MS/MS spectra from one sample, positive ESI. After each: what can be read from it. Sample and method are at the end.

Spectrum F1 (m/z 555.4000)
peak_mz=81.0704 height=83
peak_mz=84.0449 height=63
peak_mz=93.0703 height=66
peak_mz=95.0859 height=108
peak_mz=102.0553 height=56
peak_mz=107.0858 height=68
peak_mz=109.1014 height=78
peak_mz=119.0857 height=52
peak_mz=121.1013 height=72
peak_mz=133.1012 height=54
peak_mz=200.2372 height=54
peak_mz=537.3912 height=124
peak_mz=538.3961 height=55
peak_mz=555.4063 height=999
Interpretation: Ion formula probably C35H55O5+. A better scan would help confirm this. Eluted at 5.6 min.
Peak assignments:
  m/z 555.4063 C35H55O5+ (precursor)
  m/z 537.3912 C35H53O4+ (loss of H2O)
  m/z 119.0857 C9H11+
  m/z 109.1014 C8H13+
  m/z 107.0858 C8H11+
  m/z 95.0859 C7H11+
  m/z 93.0703 C7H9+
  m/z 81.0704 C6H9+

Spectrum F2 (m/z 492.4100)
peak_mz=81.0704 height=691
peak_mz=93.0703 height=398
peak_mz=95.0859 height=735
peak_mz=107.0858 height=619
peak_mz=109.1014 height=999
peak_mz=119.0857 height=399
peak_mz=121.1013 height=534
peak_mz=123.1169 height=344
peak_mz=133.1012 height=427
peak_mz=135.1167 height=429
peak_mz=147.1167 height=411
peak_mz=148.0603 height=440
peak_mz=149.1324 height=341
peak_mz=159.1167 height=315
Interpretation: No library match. No confident formula. Low-mass fragments fit 149.1324 C11H17+, 123.1169 C9H15+, 119.0857 C9H11+, 109.1014 C8H13+, 107.0858 C8H11+, 95.0859 C7H11+, 93.0703 C7H9+, 81.0704 C6H9+. Eluted at 5.6 min.

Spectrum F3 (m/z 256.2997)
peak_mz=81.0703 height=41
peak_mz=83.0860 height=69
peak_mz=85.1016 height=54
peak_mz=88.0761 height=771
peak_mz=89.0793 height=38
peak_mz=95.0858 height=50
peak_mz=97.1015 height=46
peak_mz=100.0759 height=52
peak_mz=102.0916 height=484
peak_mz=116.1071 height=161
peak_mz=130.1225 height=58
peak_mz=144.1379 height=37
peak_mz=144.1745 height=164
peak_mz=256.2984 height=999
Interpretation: The ion is C17H38N+. A better scan would help confirm this. Eluted at 5.6 min.

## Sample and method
Source given for the study: Homo sapiens
Mass spectrometer: Q Exactive
Preparation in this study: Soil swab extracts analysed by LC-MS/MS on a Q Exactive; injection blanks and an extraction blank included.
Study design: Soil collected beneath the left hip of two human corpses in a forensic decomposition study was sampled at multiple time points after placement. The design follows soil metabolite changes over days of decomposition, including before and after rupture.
Sample: health: post rupture; time: 10 days since placement; material: soil beneath corpse left hip; treatment: corpse decomposition; setting: pine forest
Dataset: Soil from Forensics Body Decomposition Project
MassIVE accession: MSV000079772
